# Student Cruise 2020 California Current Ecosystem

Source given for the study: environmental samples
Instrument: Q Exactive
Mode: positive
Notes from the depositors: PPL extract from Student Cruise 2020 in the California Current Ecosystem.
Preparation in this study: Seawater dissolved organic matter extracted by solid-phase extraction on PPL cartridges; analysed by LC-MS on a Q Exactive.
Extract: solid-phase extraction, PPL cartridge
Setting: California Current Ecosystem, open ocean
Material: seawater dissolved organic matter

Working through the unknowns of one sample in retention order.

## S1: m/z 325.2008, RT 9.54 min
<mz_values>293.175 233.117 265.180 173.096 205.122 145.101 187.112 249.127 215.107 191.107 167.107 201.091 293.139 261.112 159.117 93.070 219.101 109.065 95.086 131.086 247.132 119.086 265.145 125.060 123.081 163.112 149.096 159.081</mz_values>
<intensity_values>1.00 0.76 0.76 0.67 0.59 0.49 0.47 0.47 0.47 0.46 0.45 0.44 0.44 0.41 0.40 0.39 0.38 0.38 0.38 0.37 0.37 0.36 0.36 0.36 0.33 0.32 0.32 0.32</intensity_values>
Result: Ion formula probably C18H29O5+. Estimated probability 0.72.
Peak formulas, by exact mass: 93.070 C7H9+ | 95.086 C7H11+ | 109.065 C7H9O+ | 119.086 C9H11+ | 123.081 C8H11O+ | 125.060 C7H9O2+ | 131.086 C10H11+ (loss of C8H18O5) | 145.101 C11H13+ (loss of C7H16O5) | 149.096 C10H13O+ (loss of C8H16O4) | 159.081 C11H11O+ (loss of C7H18O4) | 159.117 C12H15+ (loss of C6H14O5) | 163.112 C11H15O+ (loss of C7H14O4) | 167.107 C10H15O2+ (loss of C8H14O3) | 173.096 C12H13O+ (loss of C6H16O4) | 191.107 C12H15O2+ (loss of C6H14O3) | 205.122 C13H17O2+ (loss of C5H12O3) | 265.145 C15H21O4+ (loss of C3H8O) | 265.180 C16H25O3+ (loss of C2H4O2) | 293.175 C17H25O4+ (loss of CH4O)

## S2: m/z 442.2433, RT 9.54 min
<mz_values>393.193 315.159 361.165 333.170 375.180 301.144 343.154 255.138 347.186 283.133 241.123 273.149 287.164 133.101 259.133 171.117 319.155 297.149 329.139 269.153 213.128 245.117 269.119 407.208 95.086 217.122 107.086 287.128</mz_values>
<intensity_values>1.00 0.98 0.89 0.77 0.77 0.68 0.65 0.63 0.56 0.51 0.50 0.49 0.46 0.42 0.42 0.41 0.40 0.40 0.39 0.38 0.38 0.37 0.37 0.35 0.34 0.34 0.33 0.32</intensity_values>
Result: Ion C22H36NO8+, likely [M+NH4]+ of C22H32O8; structure open. Estimated probability 0.97.
Peak formulas, by exact mass: 95.086 C7H11+ | 107.086 C8H11+ | 133.101 C10H13+ | 171.117 C13H15+ | 213.128 C15H17O+ | 217.122 C14H17O2+ | 241.123 C16H17O2+ | 297.149 C19H21O3+ (loss of C3H15NO5) | 315.159 C19H23O4+ (loss of C3H13NO4) | 329.139 C19H21O5+ (loss of C3H15NO3) | 333.170 C19H25O5+ (loss of C3H11NO3) | 343.154 C20H23O5+ (loss of C2H13NO3) | 347.186 C20H27O5+ (loss of C2H9NO3) | 361.165 C20H25O6+ (loss of C2H11NO2) | 375.180 C21H27O6+ (loss of CH9NO2) | 407.208 C22H31O7+ (loss of H2O + NH3)

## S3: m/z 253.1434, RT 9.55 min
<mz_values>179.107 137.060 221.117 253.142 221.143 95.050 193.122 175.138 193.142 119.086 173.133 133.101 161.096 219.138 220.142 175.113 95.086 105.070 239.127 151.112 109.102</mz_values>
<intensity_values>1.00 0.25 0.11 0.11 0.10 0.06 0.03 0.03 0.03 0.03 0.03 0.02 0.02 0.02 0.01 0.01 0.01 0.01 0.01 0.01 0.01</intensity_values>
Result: Ion C14H21O4+, likely [M+H]+ of C14H20O4; structure open. Estimated probability 0.90.
Peak formulas, by exact mass: 95.050 C6H7O+ (loss of C8H14O3) | 137.060 C8H9O2+ (loss of C6H12O2) | 179.107 C11H15O2+ (loss of C3H6O2) | 253.142 precursor

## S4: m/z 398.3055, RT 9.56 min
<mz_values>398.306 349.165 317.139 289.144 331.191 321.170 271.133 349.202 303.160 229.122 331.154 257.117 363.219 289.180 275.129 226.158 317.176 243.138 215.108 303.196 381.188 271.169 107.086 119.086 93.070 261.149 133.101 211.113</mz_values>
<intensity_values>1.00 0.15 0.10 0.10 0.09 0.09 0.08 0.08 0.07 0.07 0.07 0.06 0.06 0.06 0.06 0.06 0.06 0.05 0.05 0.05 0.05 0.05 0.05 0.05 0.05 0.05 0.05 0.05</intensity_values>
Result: By mass alone: 133.101 C10H13+, 119.086 C9H11+, 107.086 C8H11+, 93.070 C7H9+.

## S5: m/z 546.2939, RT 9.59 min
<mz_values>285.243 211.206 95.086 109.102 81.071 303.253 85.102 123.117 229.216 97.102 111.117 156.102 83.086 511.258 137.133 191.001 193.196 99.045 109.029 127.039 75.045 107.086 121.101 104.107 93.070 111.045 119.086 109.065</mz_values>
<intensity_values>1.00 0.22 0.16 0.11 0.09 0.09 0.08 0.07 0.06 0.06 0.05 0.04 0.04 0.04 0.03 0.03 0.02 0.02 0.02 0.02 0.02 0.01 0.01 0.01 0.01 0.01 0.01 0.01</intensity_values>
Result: A weak lead: SQMG 14:0, C23H44O11S, [M+NH4]+. Estimated probability 0.67.
Peak formulas, by exact mass: 81.071 C6H9+ | 85.102 C6H13+ | 95.086 C7H11+ | 97.102 C7H13+ | 109.102 C8H13+ | 111.117 C8H15+ | 123.117 C9H15+ | 211.206 C14H27O+ | 229.216 C14H29O2+ | 285.243 C17H33O3+ | 303.253 C17H35O4+

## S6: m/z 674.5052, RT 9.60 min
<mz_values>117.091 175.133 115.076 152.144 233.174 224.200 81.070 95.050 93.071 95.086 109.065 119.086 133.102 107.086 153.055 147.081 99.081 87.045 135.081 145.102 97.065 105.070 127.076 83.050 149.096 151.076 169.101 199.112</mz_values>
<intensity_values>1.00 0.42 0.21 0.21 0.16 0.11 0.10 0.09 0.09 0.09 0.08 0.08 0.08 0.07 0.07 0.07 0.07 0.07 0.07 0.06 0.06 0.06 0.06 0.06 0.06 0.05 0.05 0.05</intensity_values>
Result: Ion formula C33H72NO12+; adduct and structure open. Likely class: Organooxygen compounds. This scan alone may not settle the call. Estimated probability 0.97.
Peak formulas, by exact mass: 81.070 C6H9+ | 83.050 C5H7O+ | 87.045 C4H7O2+ | 93.071 C7H9+ | 95.050 C6H7O+ | 95.086 C7H11+ | 97.065 C6H9O+ | 99.081 C6H11O+ | 105.070 C8H9+ | 107.086 C8H11+ | 109.065 C7H9O+ | 115.076 C6H11O2+ | 117.091 C6H13O2+ | 119.086 C9H11+ | 127.076 C7H11O2+ | 133.102 C10H13+ | 135.081 C9H11O+ | 145.102 C11H13+ | 147.081 C10H11O+ | 149.096 C10H13O+ | 151.076 C9H11O2+ | 152.144 C10H18N+ | 153.055 C8H9O3+ | 169.101 C13H13+ | 175.133 C9H19O3+ | 199.112 C14H15O+ | 233.174 C12H25O4+

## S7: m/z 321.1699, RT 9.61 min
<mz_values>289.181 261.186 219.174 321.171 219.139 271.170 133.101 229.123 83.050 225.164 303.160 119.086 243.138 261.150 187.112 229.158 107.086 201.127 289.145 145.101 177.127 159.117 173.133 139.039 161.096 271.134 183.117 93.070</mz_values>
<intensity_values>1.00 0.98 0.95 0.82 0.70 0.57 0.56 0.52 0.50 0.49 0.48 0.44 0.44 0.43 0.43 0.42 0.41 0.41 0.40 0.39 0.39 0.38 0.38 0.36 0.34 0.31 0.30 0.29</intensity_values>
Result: Ion C18H25O5+, likely [M+H]+ of C18H24O5; structure open. Estimated probability 0.71.
Peak formulas, by exact mass: 83.050 C5H7O+ | 93.070 C7H9+ | 107.086 C8H11+ | 119.086 C9H11+ | 133.101 C10H13+ (loss of C8H12O5) | 139.039 C7H7O3+ (loss of C11H18O2) | 145.101 C11H13+ (loss of C7H12O5) | 159.117 C12H15+ (loss of C6H10O5) | 161.096 C11H13O+ (loss of C7H12O4) | 173.133 C13H17+ (loss of C5H8O5) | 177.127 C12H17O+ (loss of C6H8O4) | 183.117 C14H15+ (loss of C4H10O5) | 187.112 C13H15O+ (loss of C5H10O4) | 201.127 C14H17O+ (loss of C4H8O4) | 219.139 C14H19O2+ (loss of C4H6O3) | 219.174 C15H23O+ (loss of C3H2O4) | 225.164 C17H21+ (loss of CH4O5) | 229.123 C15H17O2+ (loss of C3H8O3) | 243.138 C16H19O2+ (loss of C2H6O3) | 261.150 C16H21O3+ (loss of C2H4O2) | 271.134 C17H19O3+ (loss of CH6O2) | 289.145 C17H21O4+ (loss of CH4O) | 303.160 C18H23O4+ (loss of H2O) | 321.171 precursor

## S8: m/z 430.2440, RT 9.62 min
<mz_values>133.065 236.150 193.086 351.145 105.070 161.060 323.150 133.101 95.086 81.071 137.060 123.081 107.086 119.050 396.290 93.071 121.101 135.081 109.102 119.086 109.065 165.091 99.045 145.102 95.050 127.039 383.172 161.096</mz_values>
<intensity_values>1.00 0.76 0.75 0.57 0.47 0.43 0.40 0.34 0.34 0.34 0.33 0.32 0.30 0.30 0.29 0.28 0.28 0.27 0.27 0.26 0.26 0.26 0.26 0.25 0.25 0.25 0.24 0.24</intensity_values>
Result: Ion formula C21H36NO8+; adduct and structure open. This scan alone may not settle the call. Estimated probability 0.94.
Peak formulas, by exact mass: 81.071 C6H9+ | 93.071 C7H9+ | 95.050 C6H7O+ | 95.086 C7H11+ | 99.045 C5H7O2+ | 105.070 C8H9+ | 107.086 C8H11+ | 109.065 C7H9O+ | 109.102 C8H13+ | 119.050 C8H7O+ | 119.086 C9H11+ | 121.101 C9H13+ | 123.081 C8H11O+ | 127.039 C6H7O3+ | 133.065 C9H9O+ | 133.101 C10H13+ | 135.081 C9H11O+ | 137.060 C8H9O2+ | 145.102 C11H13+ | 161.060 C10H9O2+ | 161.096 C11H13O+ | 165.091 C10H13O2+ | 193.086 C11H13O3+ | 236.150 C10H22NO5+ (loss of C11H14O3)

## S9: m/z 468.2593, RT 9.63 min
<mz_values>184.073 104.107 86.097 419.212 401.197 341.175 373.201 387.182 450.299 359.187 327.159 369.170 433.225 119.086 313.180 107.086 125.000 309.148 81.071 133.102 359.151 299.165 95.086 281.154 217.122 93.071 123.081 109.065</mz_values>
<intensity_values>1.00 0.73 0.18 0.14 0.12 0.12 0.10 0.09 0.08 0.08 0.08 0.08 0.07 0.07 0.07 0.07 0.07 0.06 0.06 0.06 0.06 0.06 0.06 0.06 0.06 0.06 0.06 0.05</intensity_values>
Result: Formula candidates: C24H38NO8+ (score 0.80, explains 69%). If C24H38NO8+: peaks explained: 401.197 C23H29O6+, 387.182 C22H27O6+, 373.201 C22H29O5+, 369.170 C22H25O5+, 359.187 C21H27O5+, 341.175 C21H25O4+, 217.122 C14H17O2+, 133.102 C10H13+, 123.081 C8H11O+, 119.086 C9H11+, 109.065 C7H9O+, 107.086 C8H11+, 95.086 C7H11+, 93.071 C7H9+, 81.071 C6H9+.

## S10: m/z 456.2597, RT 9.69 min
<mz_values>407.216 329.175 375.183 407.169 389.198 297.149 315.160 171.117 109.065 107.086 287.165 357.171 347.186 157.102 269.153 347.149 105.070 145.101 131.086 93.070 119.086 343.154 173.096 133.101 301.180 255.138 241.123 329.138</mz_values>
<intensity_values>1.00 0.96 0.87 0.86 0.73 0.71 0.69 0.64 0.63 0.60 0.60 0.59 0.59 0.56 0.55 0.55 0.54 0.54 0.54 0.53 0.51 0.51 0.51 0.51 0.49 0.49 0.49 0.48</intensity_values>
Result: Ion C23H38NO8+, likely [M+NH4]+ of C23H34O8; structure open. Estimated probability 0.94.
Peak formulas, by exact mass: 93.070 C7H9+ | 105.070 C8H9+ | 107.086 C8H11+ | 109.065 C7H9O+ | 119.086 C9H11+ | 131.086 C10H11+ | 133.101 C10H13+ | 145.101 C11H13+ | 157.102 C12H13+ | 171.117 C13H15+ | 173.096 C12H13O+ | 241.123 C16H17O2+ | 329.175 C20H25O4+ (loss of C3H13NO4) | 343.154 C20H23O5+ (loss of C3H15NO3) | 347.186 C20H27O5+ (loss of C3H11NO3) | 357.171 C21H25O5+ (loss of C2H13NO3)

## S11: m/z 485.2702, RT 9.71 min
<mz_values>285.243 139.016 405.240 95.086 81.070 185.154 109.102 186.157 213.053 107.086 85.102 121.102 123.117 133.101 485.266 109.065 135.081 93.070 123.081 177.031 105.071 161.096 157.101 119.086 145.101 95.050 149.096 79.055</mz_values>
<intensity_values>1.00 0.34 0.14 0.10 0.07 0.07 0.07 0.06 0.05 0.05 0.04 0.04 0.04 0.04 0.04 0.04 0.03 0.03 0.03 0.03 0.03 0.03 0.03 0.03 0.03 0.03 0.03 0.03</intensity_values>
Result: By mass alone: 109.102 C8H13+, 95.086 C7H11+, 81.070 C6H9+.

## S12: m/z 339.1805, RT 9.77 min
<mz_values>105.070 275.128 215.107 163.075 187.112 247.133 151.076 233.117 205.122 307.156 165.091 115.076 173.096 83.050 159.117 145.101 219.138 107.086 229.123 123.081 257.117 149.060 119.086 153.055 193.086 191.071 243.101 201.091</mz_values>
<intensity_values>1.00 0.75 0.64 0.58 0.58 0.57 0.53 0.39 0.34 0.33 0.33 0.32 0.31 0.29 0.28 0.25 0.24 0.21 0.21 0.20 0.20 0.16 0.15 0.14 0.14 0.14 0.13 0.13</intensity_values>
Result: Ion C18H27O6+, likely [M+H]+ of C18H26O6; structure open. Estimated probability 0.87.
Peak formulas, by exact mass: 83.050 C5H7O+ | 105.070 C8H9+ | 107.086 C8H11+ | 115.076 C6H11O2+ | 119.086 C9H11+ | 123.081 C8H11O+ | 145.101 C11H13+ (loss of C7H14O6) | 149.060 C9H9O2+ (loss of C9H18O4) | 151.076 C9H11O2+ (loss of C9H16O4) | 153.055 C8H9O3+ (loss of C10H18O3) | 159.117 C12H15+ (loss of C6H12O6) | 163.075 C10H11O2+ (loss of C8H16O4) | 165.091 C10H13O2+ (loss of C8H14O4) | 173.096 C12H13O+ (loss of C6H14O5) | 187.112 C13H15O+ (loss of C5H12O5) | 191.071 C11H11O3+ (loss of C7H16O3) | 193.086 C11H13O3+ (loss of C7H14O3) | 205.122 C13H17O2+ (loss of C5H10O4) | 219.138 C14H19O2+ (loss of C4H8O4) | 229.123 C15H17O2+ (loss of C3H10O4) | 233.117 C14H17O3+ (loss of C4H10O3) | 243.101 C15H15O3+ (loss of C3H12O3) | 247.133 C15H19O3+ (loss of C3H8O3) | 257.117 C16H17O3+ (loss of C2H10O3) | 275.128 C16H19O4+ (loss of C2H8O2) | 307.156 C17H23O5+ (loss of CH4O)

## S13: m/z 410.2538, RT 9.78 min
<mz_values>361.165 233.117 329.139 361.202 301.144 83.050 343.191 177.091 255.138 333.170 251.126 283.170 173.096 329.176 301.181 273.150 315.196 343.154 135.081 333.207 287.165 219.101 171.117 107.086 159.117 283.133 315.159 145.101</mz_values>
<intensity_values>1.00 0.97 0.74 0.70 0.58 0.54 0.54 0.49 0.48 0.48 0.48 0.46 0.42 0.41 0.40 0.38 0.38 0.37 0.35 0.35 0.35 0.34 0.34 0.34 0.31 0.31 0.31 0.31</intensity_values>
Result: Ion formula probably C22H36NO6+. Estimated probability 0.74.
Peak formulas, by exact mass: 83.050 C5H7O+ | 107.086 C8H11+ | 135.081 C9H11O+ | 145.101 C11H13+ | 159.117 C12H15+ | 171.117 C13H15+ | 173.096 C12H13O+ | 177.091 C11H13O2+ | 219.101 C13H15O3+ (loss of C9H21NO3) | 233.117 C14H17O3+ (loss of C8H19NO3) | 283.170 C19H23O2+ (loss of C3H13NO4) | 301.181 C19H25O3+ (loss of C3H11NO3) | 315.159 C19H23O4+ (loss of C3H13NO2) | 315.196 C20H27O3+ (loss of C2H9NO3) | 329.176 C20H25O4+ (loss of C2H11NO2) | 333.170 C19H25O5+ (loss of C3H11NO) | 333.207 C20H29O4+ (loss of C2H7NO2) | 343.191 C21H27O4+ (loss of CH9NO2) | 361.202 C21H29O5+ (loss of CH7NO)

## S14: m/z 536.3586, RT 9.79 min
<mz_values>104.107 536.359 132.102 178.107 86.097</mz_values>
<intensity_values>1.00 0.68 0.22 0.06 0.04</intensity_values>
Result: Ion formula C30H50NO7+; adduct and structure open. This scan alone may not settle the call. Estimated probability 0.91.
Peak formulas, by exact mass: 86.097 C5H12N+ | 104.107 C5H14NO+ | 132.102 C6H14NO2+ | 178.107 C7H16NO4+ | 536.359 precursor

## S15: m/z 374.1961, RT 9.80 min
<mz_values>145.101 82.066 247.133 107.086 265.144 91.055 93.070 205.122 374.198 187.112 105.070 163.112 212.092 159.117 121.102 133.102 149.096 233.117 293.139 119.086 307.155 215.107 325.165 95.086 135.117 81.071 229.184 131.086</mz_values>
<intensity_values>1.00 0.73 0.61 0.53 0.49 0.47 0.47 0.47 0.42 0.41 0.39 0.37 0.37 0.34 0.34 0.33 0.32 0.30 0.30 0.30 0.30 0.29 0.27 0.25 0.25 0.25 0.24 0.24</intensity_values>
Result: Ion formula probably C21H28NO5+. Estimated probability 0.87.
Peak formulas, by exact mass: 81.071 C6H9+ | 82.066 C5H8N+ | 91.055 C7H7+ | 93.070 C7H9+ | 95.086 C7H11+ | 105.070 C8H9+ | 107.086 C8H11+ | 119.086 C9H11+ | 121.102 C9H13+ | 131.086 C10H11+ | 133.102 C10H13+ | 135.117 C10H15+ | 145.101 C11H13+ | 149.096 C10H13O+ | 159.117 C12H15+ | 163.112 C11H15O+ | 187.112 C13H15O+ (loss of C8H13NO4) | 205.122 C13H17O2+ (loss of C8H11NO3) | 212.092 C10H14NO4+ (loss of C11H14O) | 215.107 C14H15O2+ (loss of C7H13NO3) | 229.184 C16H23N+• | 233.117 C14H17O3+ (loss of C7H11NO2) | 247.133 C15H19O3+ (loss of C6H9NO2) | 265.144 C15H21O4+ (loss of C6H7NO) | 293.139 C16H21O5+ (loss of C5H7N) | 307.155 C17H23O5+ (loss of C4H5N) | 374.198 precursor

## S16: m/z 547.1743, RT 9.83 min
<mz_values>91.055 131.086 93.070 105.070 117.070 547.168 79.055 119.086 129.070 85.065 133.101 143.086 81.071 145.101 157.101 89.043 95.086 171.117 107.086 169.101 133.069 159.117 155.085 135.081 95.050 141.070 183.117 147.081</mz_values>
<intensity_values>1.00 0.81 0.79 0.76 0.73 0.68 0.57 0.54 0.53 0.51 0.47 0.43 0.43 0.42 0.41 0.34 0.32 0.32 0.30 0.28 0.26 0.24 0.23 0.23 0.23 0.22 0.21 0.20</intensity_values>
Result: By mass alone: 171.117 C13H15+, 169.101 C13H13+, 159.117 C12H15+, 157.101 C12H13+, 155.085 C12H11+, 145.101 C11H13+, 143.086 C11H11+, 141.070 C11H9+, 135.081 C9H11O+, 133.101 C10H13+, 131.086 C10H11+, 129.070 C10H9+, 119.086 C9H11+, 117.070 C9H9+, 107.086 C8H11+, 105.070 C8H9+, 95.086 C7H11+, 95.050 C6H7O+, 93.070 C7H9+, 91.055 C7H7+, 85.065 C5H9O+, 81.071 C6H9+. Formula candidates: C26H31N2O9S+ (score 0.43, explains 95%); C34H27O7+ (score 0.24, explains 87%).

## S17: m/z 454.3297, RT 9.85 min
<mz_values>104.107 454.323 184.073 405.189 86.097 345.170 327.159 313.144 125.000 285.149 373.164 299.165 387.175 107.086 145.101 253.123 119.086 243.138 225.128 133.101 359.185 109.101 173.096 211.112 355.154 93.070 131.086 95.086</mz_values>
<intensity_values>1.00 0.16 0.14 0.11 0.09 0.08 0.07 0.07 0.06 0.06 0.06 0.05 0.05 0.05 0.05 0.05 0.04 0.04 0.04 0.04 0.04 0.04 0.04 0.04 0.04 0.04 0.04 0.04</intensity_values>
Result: A weak lead: LPC O-14:0, C22H48NO6P, [M+H]+. Estimated probability 0.68.
Peak formulas, by exact mass: 86.097 C5H12N+ | 104.107 C5H14NO+ | 107.086 C8H11+ | 109.101 C8H13+ | 119.086 C9H11+ | 125.000 C2H6O4P+ | 133.101 C10H13+ | 145.101 C11H13+ | 173.096 C12H13O+ | 184.073 C5H15NO4P+

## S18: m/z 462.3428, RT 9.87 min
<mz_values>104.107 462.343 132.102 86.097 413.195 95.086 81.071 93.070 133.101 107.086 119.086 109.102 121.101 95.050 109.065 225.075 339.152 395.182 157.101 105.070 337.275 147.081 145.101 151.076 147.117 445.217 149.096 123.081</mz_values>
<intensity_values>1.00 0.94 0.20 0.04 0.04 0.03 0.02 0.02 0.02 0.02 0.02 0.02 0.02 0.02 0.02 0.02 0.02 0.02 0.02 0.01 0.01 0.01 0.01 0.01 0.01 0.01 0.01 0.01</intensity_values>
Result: Tentatively LDGCC 14:0, CCCCCCCCCCCCCC(=O)OCC(O)COC(OCC[N+](C)(C)C)C(=O)[O-] or a related isomer (C24H47NO7, [M+H]+). Estimated probability 0.65.
Ranked candidates for C24H47NO7 [M+H]+: 0.44 LDGCC 14:0, CCCCCCCCCCCCCC(=O)OCC(O)COC(OCC[N+](C)(C)C)C(=O)[O-] | 0.56 other
Peak formulas, by exact mass: 104.107 C5H14NO+ | 132.102 C6H14NO2+ | 462.343 precursor

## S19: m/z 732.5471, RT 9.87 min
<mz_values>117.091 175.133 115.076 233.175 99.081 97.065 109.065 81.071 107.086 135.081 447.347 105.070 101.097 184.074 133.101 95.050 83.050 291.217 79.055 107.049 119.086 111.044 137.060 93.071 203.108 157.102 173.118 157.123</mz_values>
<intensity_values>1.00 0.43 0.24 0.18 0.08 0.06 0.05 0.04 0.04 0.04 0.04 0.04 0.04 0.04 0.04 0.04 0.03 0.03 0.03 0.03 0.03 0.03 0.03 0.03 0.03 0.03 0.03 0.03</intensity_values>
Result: [M+NH4]+ of C36H74O13; best candidate, uncertain: PPG (12), CC(O)COC(C)COC(C)COC(C)COC(C)COC(C)COC(C)COC(C)COC(C)COC(C)COC(C)COC(C)CO. Likely class: Organooxygen compounds. Estimated probability 0.66.
Ranked candidates for C36H74O13 [M+NH4]+: 0.66 PPG (12), CC(O)COC(C)COC(C)COC(C)COC(C)COC(C)COC(C)COC(C)COC(C)COC(C)COC(C)COC(C)CO | 0.05 OCCCOCCCOCCCOCCCOCCCOCCCOCCCOCCCOCCCOCCCOCCCOCCCO | 0.29 other
Peak formulas, by exact mass: 81.071 C6H9+ | 97.065 C6H9O+ | 99.081 C6H11O+ | 107.086 C8H11+ | 109.065 C7H9O+ | 115.076 C6H11O2+ | 117.091 C6H13O2+ | 175.133 C9H19O3+ | 233.175 C12H25O4+
